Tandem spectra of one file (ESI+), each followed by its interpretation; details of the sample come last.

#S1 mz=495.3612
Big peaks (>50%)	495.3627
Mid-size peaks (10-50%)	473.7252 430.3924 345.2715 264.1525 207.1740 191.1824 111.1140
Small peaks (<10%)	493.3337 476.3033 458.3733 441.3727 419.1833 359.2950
The ion is C27H52NaO6+. This ion alone may not settle the call. RT = 7.8 min

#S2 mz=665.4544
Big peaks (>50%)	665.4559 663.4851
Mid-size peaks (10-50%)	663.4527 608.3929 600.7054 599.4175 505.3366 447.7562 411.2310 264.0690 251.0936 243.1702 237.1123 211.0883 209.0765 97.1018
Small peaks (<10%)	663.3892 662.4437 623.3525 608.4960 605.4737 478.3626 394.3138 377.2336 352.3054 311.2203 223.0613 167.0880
Ion formula probably C36H66NaO9+. This ion alone may not settle the call. RT = 8.2 min

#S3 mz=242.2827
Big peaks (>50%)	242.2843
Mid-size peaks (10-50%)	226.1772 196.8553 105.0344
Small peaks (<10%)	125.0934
Ion formula probably C16H36N+. RT = 8.3 min

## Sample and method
Instrument: maXis
Method: reverse phase C18, positive ESI, Maxis Impact II
Run type: blank
Project: Lululemon clothes study
